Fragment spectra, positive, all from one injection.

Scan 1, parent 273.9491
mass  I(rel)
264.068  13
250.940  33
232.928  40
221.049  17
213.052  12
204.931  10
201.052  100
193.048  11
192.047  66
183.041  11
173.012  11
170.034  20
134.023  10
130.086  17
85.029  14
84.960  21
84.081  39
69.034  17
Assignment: By mass alone: 69.034 C4H5O+. No formula scored well. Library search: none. tR 15 s.

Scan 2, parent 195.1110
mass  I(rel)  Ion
195.110  100  C8H16N2NaO2+ precursor
190.952  5
167.055  5
166.072  12
151.123  39
149.059  4
136.075  3  C8H10NO+ loss of H6NNaO
136.047  7
135.092  19  C8H11N2+ loss of H5NaO2
135.044  55
123.091  6  C7H11N2+ loss of CH5NaO2
109.076  5  C6H9N2+ loss of C2H7NaO2
107.049  5  C7H7O+ loss of CH9N2NaO
101.060  15  C5H9O2+ loss of C3H7N2Na
96.045  26  C5H6NO+ loss of C3H10NNaO
84.081  6  C5H10N+
58.066  15  C3H8N+
55.055  7  C4H7+
Assignment: Tentative composition C8H16N2NaO2+. Another ion of the same compound would help confirm this. tR 29 s.

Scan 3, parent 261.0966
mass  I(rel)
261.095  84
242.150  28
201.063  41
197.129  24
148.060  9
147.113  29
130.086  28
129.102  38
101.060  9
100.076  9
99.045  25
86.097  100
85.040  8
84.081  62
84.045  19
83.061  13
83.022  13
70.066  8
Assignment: Neutral losses: C6H10O5 to 99.045. By mass alone: 130.086 C6H12NO2+, 129.102 C6H13N2O+, 101.060 C5H9O2+, 100.076 C5H10NO+, 99.045 C5H7O2+, 86.097 C5H12N+, 84.081 C5H10N+, 84.045 C4H6NO+, 83.061 C4H7N2+, 70.066 C4H8N+. Often a marker: 86.097 (leucine or isoleucine immonium), 84.081 (lysine or pipecolate immonium), 84.045 (glutamate or glutamine fragment); isomers are possible. No formula scored well. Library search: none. tR 31 s.

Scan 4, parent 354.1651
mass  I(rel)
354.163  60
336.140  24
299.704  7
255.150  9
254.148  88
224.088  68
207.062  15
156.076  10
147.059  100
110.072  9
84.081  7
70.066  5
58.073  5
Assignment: By mass alone: 156.076 C6H10N3O2+, 84.081 C5H10N+. No formula scored well. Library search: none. tR 36 s.

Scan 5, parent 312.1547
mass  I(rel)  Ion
312.152  18
295.095  7
205.808  6
200.092  22  C9H14NO4+
199.070  6
173.100  6
172.097  100  C8H14NO3+
163.166  5
154.086  10  C8H12NO2+
124.845  5
118.086  6  C5H12NO2+
113.071  40  C5H9N2O+
110.072  9  C5H8N3+
84.081  8  C5H10N+
72.081  90  C4H10N+
70.066  11  C4H8N+
Assignment: Ion C14H22N3O5+, likely [M+H]+ of C14H21N3O5; structure open. tR 39 s.

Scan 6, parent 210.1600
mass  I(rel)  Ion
210.160  49  C11H20N3O+ precursor
192.148  12
192.101  11
186.965  15
153.900  5
126.103  41  C6H12N3+ loss of C5H8O
121.123  5
109.132  6
109.076  100  C6H9N2+
84.960  8
84.081  8  C5H10N+
Assignment: Ion C11H20N3O+, likely [M+H]+ of C11H19N3O; structure open. The call may need more than this one scan. tR 48 s.

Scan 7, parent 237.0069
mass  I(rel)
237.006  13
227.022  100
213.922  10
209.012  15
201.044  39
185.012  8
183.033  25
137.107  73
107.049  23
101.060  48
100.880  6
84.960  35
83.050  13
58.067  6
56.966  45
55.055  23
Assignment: Neutral losses: CO to 209.012. By mass alone: 101.060 C5H9O2+, 83.050 C5H7O+. No formula scored well. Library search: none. tR 86 s.

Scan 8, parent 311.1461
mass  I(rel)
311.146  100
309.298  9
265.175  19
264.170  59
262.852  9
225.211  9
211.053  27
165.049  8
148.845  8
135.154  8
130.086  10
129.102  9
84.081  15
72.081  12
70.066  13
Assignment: Tentative composition C12H19N6O4+. Another ion of the same compound would help confirm this. tR 131 s.

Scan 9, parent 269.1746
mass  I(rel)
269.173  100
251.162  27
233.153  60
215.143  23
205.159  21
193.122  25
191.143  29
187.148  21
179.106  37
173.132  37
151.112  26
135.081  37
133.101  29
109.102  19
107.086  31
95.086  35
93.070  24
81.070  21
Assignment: Neutral losses: 2 H2O to 233.153, 3 H2O to 215.143, CH2O2 + H2O to 205.159. By mass alone: 151.112 C10H15O+, 135.081 C9H11O+, 133.101 C10H13+, 109.102 C8H13+, 107.086 C8H11+, 95.086 C7H11+, 93.070 C7H9+, 81.070 C6H9+. No formula scored well. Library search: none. tR 140 s.

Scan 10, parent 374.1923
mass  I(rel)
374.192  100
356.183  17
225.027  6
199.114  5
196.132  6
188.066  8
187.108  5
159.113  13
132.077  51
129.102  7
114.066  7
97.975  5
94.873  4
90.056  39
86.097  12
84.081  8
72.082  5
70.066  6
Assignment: Neutral losses: H2O to 356.183. Tentative formulas, best first: C16H28N3O7+, score 0.73. If right, neutral C16H27N3O7, [M+H]+. Assuming C16H28N3O7+: assigned ions: 356.183 C16H26N3O6+, 188.066 C6H10N3O4+, 187.108 C8H15N2O3+, 159.113 C7H15N2O2+, 132.077 C4H10N3O2+, 129.102 C6H13N2O+, 114.066 C4H8N3O+, 90.056 C3H8NO2+, 86.097 C5H12N+, 84.081 C5H10N+, 72.082 C4H10N+, 70.066 C4H8N+. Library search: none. tR 141 s.

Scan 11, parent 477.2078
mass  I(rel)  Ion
274.128  100  C12H20NO6+
214.107  50  C10H16NO4+
138.055  8  C7H8NO2+
128.071  14  C6H10NO2+
126.056  7  C6H8NO2+
111.044  23  C6H7O2+
110.059  7  C6H8NO+
104.071  18  C4H10NO2+
86.097  8  C5H12N+
86.060  9  C4H8NO+
84.045  6  C4H6NO+
70.066  6  C4H8N+
69.034  11  C4H5O+
Assignment: Tentative composition C20H33N2O11+. Another ion of the same compound would help confirm this. tR 147 s.

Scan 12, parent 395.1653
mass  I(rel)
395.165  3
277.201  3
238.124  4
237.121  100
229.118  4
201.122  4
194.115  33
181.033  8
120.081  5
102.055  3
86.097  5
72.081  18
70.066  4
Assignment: By mass alone: 86.097 C5H12N+, 72.081 C4H10N+. No formula scored well. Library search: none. tR 155 s.

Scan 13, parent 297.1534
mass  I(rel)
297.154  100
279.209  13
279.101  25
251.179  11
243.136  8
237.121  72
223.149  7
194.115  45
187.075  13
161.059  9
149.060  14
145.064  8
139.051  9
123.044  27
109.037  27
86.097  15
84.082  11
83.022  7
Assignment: By mass alone: 123.044 C7H7O2+, 86.097 C5H12N+. Often a marker: 86.097 (leucine or isoleucine immonium); isomers are possible. No formula scored well. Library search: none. tR 157 s.

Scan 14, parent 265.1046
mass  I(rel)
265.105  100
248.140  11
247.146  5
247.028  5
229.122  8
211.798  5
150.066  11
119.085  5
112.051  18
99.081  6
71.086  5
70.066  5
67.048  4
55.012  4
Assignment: By mass alone: 119.085 C9H11+, 112.051 C4H6N3O+, 99.081 C6H11O+, 70.066 C4H8N+. Often a marker: 70.066 (proline immonium); isomers are possible. No formula scored well. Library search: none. tR 160 s.

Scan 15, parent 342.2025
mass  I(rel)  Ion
342.202  100  C16H28N3O5+ precursor
324.189  11
296.114  6
229.154  65  C11H21N2O3+
211.146  5
193.122  6  C12H17O2+
183.149  11  C10H19N2O+
132.102  6  C6H14NO2+
132.077  39  C4H10N3O2+
90.055  7  C3H8NO2+
86.097  18  C5H12N+
79.109  4
70.066  61  C4H8N+
Assignment: Tentative composition C16H28N3O5+. The call may need more than this one scan. tR 163 s.

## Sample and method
Species: Rattus norvegicus
Instrument: Q Exactive
Preparation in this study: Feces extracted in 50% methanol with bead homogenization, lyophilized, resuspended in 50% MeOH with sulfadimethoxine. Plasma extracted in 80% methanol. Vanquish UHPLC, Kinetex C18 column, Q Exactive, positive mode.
Latitude and longitude as deposited: 42.06 N, 87.67 W
Material: feces
Strain: Sprague Dawley
Treatment: prebiotic diet (GOS and polydextrose)
Extract: methanol-water methanol-water (1:1)
Time: time point 2
Method: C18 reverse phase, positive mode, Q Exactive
Study: ONR Primary - Stool and Plasma
Tags: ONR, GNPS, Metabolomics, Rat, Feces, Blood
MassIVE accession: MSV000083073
